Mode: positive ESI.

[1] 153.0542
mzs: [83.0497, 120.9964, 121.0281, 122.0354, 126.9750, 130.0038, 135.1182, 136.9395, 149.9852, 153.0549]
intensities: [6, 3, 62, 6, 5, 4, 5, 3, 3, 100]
ion: ["C5H7O+", null, "C7H5O2+", null, null, null, null, null, null, "precursor"]
Annotation: Likely formula C8H8O3 ([M+H]+, ion C8H9O3+). Estimated probability 0.78. tR 148 s.
Chance of each structure for C8H8O3 [M+H]+: 0.07 Methyl salicylate, COC(=O)c1ccccc1O; 0.06 3-methoxy-4-oxocyclohexa-1,5-diene-1-carbaldehyde, COC1C=C(C=O)C=CC1=O; 0.87 other

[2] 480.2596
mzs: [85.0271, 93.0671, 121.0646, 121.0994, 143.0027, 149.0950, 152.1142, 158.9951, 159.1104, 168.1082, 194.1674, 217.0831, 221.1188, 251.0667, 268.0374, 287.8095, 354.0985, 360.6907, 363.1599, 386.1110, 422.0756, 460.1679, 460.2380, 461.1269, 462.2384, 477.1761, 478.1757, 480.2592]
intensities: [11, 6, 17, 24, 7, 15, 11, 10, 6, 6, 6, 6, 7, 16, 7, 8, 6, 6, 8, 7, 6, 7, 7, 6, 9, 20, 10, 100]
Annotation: Tentative composition C25H38NO8+. A better scan would help confirm this. tR 149 s.

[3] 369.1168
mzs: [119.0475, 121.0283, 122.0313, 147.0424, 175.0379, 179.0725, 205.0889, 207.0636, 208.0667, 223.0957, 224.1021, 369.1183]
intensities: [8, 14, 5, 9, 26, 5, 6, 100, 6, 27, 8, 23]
ion: ["C8H7O+", "C7H5O2+", null, "C9H7O2+", "C10H7O3+", null, null, "C11H11O4+", null, "C12H15O4+", null, "precursor"]
Annotation: Likely formula C17H20O9 ([M+H]+, ion C17H21O9+). Estimated probability 0.84. tR 151 s.

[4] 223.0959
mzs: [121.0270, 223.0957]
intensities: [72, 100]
ion: ["C7H5O2+", "precursor"]
Annotation: Likely formula C12H14O4 ([M+H]+, ion C12H15O4+). A better scan would help confirm this. Estimated probability 0.91. tR 151 s.

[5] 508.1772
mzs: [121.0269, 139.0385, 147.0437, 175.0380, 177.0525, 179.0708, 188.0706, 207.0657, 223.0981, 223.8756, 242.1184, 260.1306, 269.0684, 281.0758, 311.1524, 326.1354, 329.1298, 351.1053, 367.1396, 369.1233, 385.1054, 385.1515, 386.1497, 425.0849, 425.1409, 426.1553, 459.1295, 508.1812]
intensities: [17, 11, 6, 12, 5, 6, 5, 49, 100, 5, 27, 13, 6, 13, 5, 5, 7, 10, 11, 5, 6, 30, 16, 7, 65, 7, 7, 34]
ion: ["C7H5O2+", "C7H7O3+", "C9H7O2+", "C10H7O3+", null, "C10H11O3+", "C11H10NO2+", "C11H11O4+", "C12H15O4+", null, "C15H16NO2+", null, null, null, null, null, null, "C17H19O8+", "C18H23O8+", null, null, null, null, null, "C20H25O10+", "C23H24NO7+", "C23H23O10+", "precursor"]
Annotation: Likely formula C24H29NO11 ([M+H]+, ion C24H30NO11+). A better scan would help confirm this. Estimated probability 0.76. tR 153 s.

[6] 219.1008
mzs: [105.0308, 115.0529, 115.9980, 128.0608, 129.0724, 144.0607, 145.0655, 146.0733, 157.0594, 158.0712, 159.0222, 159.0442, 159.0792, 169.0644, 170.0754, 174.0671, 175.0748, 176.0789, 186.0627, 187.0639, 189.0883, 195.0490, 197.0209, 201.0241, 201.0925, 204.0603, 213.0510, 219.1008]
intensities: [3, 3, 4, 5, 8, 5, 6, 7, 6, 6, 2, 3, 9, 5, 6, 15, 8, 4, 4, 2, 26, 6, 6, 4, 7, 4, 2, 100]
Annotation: Ion formula C13H15O3+; adduct and structure open. tR 155 s.

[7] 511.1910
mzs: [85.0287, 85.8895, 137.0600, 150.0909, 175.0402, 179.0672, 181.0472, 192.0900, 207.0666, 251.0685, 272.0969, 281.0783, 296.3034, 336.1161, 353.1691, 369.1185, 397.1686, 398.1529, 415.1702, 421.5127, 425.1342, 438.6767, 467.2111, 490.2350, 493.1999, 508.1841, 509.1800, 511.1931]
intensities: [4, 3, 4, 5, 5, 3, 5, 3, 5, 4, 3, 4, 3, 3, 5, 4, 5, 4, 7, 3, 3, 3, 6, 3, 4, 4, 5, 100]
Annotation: Tentative composition C26H32NaO9+. A better scan would help confirm this. tR 155 s.

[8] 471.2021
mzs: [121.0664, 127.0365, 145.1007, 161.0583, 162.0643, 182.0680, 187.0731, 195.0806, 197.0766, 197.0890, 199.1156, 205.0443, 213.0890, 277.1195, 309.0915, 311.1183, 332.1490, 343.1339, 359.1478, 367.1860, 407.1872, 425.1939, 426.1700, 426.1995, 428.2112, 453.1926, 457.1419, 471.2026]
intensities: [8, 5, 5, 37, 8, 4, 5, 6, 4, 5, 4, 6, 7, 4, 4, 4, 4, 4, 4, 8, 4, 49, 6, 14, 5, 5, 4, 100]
ion: [null, null, "C11H13+", "C10H9O2+", null, null, null, "C14H11O+", null, null, null, null, "C14H13O2+", "C19H17O2+", null, null, null, "C23H19O3+", "C20H23O6+", null, "C25H27O5+", "C25H29O6+", null, null, null, "C26H29O7+", null, "precursor"]
Annotation: [M+H]+ of C26H30O8; best candidate, uncertain: Limonin, CC1(C)OC2CC(=O)OCC23C1CC(=O)C1(C)C3CCC2(C)C(c3ccoc3)OC(=O)C3OC321. Estimated probability 0.61. tR 156 s.
Chance of each structure for C26H30O8 [M+H]+: 0.61 Limonin, CC1(C)OC2CC(=O)OCC23C1CC(=O)C1(C)C3CCC2(C)C(c3ccoc3)OC(=O)C3OC321; 0.09 CC1(C)OC2CC(=O)OCC23C1CC(=O)C1(C)C3CCC2(C)C(c3ccco3)OC(=O)C3OC321; 0.04 CC1(O)CC2CC(=O)OCC23C1CC(=O)C1(C)C3CCC2(C)C(c3ccoc3)OC(=O)C3OC321; 0.03 CC1(C)OC2CCC(=O)OC23C1CC(=O)C1(C)C3CCC2(C)C(c3ccoc3)OC(=O)C3OC321; 0.23 other

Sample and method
Organism or sample type: Citrus sinensis
Mass spectrometer: maXis 4G
Study design: Citrus trees in groves affected by huanglongbing (HLB, citrus greening) were sampled for leaves, roots and budwood, and extracted with ethanol for untargeted metabolomics. The design compares tissues and disease ratings across rootstocks, scions and groves.
Preparation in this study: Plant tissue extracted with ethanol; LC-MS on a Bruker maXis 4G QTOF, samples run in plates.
Sample: strain: Valencia; hlb disease rating: 5; material: Budwood; genotype: rootstock: Swingle; health: Sick
Dataset: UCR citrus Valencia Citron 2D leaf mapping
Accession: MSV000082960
